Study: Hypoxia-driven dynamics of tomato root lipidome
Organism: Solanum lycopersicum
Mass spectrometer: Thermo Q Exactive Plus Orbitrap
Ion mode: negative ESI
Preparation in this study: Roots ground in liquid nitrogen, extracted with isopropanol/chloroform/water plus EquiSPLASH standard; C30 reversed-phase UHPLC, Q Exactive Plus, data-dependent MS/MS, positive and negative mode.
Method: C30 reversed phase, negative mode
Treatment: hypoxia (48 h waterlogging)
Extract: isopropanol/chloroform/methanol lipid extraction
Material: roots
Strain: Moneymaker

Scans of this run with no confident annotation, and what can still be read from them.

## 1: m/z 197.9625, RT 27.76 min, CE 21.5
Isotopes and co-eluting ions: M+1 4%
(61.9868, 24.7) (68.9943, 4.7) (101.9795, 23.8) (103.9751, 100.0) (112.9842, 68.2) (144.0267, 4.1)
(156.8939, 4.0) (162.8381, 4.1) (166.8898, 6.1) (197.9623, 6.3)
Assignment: Likely inorganic or metal-containing ion. Confidence 0.80.

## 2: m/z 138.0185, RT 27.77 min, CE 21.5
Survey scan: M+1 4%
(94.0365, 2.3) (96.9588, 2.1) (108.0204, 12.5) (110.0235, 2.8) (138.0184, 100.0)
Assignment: Likely inorganic or metal-containing ion. This scan alone may not settle the call. Confidence 0.78.

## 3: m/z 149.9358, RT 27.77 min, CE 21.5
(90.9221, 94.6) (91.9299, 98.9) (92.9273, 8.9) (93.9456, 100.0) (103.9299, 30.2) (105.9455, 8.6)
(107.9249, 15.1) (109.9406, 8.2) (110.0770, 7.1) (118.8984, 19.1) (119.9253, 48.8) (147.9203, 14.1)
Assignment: Likely inorganic or metal-containing ion. Confidence 0.80.

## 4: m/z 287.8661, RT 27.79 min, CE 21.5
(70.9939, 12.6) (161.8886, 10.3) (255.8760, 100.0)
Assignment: Likely inorganic or metal-containing ion. Confidence 0.80.

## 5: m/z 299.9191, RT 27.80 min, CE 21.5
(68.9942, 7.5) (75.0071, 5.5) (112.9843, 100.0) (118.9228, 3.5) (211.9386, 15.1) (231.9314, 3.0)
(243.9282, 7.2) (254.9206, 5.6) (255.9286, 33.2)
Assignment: Likely inorganic or metal-containing ion. Confidence 0.80.

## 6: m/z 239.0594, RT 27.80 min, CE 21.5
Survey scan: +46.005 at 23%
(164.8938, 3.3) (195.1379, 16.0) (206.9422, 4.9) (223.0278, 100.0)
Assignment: Ranked ion formulas (unconfirmed): C8H15O6S-, score 0.33; C11H12ClN2O2-, score 0.10.

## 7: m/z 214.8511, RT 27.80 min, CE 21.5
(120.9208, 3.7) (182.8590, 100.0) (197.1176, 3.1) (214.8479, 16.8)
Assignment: Likely inorganic or metal-containing ion. This scan alone may not settle the call. Confidence 0.78. The spectrum may be mixed.

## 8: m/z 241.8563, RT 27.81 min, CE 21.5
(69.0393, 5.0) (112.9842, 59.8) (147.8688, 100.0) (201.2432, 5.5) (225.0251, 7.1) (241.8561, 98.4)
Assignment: Likely inorganic or metal-containing ion. This scan alone may not settle the call. Confidence 0.78.

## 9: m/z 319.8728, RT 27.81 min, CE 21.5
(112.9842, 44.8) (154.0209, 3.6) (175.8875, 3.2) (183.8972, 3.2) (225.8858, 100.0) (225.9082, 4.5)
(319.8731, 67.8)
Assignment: Likely inorganic or metal-containing ion. Confidence 0.80.

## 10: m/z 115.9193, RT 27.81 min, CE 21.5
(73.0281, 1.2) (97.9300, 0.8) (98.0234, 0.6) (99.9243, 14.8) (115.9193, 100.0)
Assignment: Likely inorganic or metal-containing ion. Confidence 0.80.

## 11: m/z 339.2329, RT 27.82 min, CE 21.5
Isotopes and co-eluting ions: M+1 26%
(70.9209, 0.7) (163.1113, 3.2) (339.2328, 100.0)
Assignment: The ion is C23H31O2-. This scan alone may not settle the call.

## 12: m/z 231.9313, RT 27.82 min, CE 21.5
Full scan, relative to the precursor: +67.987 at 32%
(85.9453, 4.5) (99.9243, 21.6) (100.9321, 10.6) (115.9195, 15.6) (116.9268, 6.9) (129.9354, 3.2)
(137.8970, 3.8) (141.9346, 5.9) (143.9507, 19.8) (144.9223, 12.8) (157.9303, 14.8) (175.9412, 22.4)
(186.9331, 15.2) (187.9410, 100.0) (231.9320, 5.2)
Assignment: Likely inorganic or metal-containing ion. Confidence 0.80.

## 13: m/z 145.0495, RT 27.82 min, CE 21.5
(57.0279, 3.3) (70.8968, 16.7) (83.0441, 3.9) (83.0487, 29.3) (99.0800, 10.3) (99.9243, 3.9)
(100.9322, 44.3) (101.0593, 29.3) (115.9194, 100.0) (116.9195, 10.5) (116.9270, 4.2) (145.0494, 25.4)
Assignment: Likely inorganic or metal-containing ion. Confidence 0.80. The spectrum may be mixed.

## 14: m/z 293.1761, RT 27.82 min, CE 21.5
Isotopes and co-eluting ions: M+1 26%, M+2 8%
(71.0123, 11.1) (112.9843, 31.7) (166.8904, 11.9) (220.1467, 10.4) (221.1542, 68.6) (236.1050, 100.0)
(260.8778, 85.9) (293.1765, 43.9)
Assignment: C17H25O4-; most likely C17H26O4 as [M-H]-. No structure assigned. This scan alone may not settle the call. Confidence 0.92.
Peak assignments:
- 293.1765: C17H25O4- (precursor)
- 236.1050: C13H16O4-•
- 221.1542: C14H21O2- (C3H4O2 lost)
- 220.1467: C14H20O2-•

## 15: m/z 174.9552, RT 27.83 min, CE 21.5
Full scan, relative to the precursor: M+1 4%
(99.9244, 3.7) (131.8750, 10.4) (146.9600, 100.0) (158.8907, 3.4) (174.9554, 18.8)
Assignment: Likely inorganic or metal-containing ion. Confidence 0.80.

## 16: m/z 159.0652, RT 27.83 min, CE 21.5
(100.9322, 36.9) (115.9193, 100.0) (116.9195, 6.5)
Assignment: Likely inorganic or metal-containing ion. Confidence 0.80. The spectrum may be mixed.

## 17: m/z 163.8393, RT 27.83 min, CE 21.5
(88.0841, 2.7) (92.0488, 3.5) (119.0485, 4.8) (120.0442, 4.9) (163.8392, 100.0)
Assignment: Likely inorganic or metal-containing ion. This scan alone may not settle the call. Confidence 0.78.

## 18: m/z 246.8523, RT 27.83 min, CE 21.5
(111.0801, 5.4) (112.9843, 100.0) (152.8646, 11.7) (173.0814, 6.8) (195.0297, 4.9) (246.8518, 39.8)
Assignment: Likely inorganic or metal-containing ion. Confidence 0.80.

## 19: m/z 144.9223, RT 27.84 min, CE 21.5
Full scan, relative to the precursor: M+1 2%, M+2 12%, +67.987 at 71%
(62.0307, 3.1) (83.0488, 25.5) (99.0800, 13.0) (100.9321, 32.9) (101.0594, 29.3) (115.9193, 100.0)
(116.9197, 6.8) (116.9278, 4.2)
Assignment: Likely inorganic or metal-containing ion. Confidence 0.80.
